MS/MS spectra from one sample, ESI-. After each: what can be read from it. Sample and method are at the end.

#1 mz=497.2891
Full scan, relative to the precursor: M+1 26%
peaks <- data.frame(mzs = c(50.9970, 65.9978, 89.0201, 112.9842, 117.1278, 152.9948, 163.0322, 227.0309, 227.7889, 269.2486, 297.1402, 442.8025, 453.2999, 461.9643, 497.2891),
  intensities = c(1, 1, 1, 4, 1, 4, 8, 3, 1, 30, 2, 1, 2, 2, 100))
Likely formula C23H47O9P ([M-H]-, ion C23H46O9P-). Likely class: Glycerophospholipids. tR 191 s. CE 21.5.
Peak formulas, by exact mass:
  117.1278 C7H17O-
  269.2486 C17H33O2-
  453.2999 C22H46O7P- loss of CO2
  497.2891 C23H46O9P- precursor

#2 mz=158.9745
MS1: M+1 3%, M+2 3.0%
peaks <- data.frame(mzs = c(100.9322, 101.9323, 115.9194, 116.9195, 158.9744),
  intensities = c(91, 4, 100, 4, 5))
Likely inorganic or metal-containing ion. tR 191 s. CE 21.5.

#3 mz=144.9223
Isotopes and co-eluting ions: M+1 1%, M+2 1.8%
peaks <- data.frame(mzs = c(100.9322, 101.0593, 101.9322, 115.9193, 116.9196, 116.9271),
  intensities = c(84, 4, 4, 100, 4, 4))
Likely inorganic or metal-containing ion. tR 191 s. CE 21.5.

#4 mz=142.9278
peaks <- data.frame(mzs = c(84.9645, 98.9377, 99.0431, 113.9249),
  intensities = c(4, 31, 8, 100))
Likely inorganic or metal-containing ion. tR 191 s. CE 21.5.

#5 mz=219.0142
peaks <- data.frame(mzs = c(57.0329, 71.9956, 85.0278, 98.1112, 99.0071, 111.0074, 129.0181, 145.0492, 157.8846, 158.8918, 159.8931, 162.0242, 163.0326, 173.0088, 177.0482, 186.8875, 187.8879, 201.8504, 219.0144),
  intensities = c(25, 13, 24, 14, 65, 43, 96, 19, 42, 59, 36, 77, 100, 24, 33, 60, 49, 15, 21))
Ion formula probably C7H7O8-. tR 192 s. CE 21.5.

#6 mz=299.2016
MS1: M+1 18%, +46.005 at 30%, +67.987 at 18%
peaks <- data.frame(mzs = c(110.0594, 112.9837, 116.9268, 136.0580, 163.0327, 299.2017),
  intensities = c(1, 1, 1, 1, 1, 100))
Ion formula probably C20H27O2-. Another ion of the same compound would help confirm this. tR 192 s. CE 21.5.

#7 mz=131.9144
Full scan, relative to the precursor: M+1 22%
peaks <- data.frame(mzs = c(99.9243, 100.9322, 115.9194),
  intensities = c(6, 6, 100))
Likely inorganic or metal-containing ion. This scan alone may not settle the call. tR 192 s. CE 21.5.

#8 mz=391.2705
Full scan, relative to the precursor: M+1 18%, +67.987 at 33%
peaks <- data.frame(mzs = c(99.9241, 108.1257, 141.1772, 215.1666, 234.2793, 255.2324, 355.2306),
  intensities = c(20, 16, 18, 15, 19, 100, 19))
Ion formula probably C20H39O7-. tR 192 s. CE 21.5.

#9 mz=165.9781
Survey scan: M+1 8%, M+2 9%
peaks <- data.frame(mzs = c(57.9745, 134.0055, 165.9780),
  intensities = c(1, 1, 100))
Likely inorganic or metal-containing ion. This scan alone may not settle the call. tR 193 s. CE 21.5.

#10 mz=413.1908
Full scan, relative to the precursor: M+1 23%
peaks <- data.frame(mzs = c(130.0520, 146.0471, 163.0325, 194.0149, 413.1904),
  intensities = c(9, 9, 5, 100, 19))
Likely formula C23H30N2O3S ([M-H]-, ion C23H29N2O3S-). tR 193 s. CE 21.5.
Possible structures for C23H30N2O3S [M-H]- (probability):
  Cc1ccc2nc(S(=O)(=O)Cc3cc(C(C)(C)C)c(O)c(C(C)(C)C)c3)[nH]c2c1 (in silico): 15%
  something else: 85%
Peak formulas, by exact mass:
  163.0325 C8H7N2S-
  194.0149 C8H6N2O2S-•
  413.1904 C23H29N2O3S- precursor

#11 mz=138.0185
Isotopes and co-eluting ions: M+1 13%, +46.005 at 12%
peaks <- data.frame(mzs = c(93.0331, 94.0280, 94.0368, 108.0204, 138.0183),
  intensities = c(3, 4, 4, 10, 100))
Likely inorganic or metal-containing ion. This scan alone may not settle the call. tR 194 s. CE 21.5.

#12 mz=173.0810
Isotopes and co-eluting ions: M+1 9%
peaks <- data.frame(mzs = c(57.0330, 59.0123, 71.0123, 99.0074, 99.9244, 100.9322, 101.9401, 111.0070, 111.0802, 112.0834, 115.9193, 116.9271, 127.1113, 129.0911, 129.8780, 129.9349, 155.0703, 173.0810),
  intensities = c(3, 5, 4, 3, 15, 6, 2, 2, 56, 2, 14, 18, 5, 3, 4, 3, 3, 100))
Likely inorganic or metal-containing ion. This scan alone may not settle the call. tR 195 s. CE 21.5.

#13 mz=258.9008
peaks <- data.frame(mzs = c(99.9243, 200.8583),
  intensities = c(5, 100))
Likely inorganic or metal-containing ion. This scan alone may not settle the call. tR 195 s. CE 21.5.

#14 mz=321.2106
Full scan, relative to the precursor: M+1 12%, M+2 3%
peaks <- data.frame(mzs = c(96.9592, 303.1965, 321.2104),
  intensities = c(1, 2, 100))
Ion formula probably C16H33O4S-. This scan alone may not settle the call. tR 196 s. CE 21.5.

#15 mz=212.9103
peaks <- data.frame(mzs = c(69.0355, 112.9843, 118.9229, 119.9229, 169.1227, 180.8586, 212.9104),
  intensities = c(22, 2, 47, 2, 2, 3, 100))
Likely inorganic or metal-containing ion. tR 196 s. CE 21.5.

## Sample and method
Source: Solanum lycopersicum
Mass spectrometer: Thermo Q Exactive Plus Orbitrap
Study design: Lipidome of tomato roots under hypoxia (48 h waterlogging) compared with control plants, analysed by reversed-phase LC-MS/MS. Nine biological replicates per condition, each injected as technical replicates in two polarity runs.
Run details: extract: isopropanol/chloroform/methanol lipid extraction; strain: Moneymaker; method: C30 reversed phase, negative mode; material: roots; treatment: control (no waterlogging)
Study: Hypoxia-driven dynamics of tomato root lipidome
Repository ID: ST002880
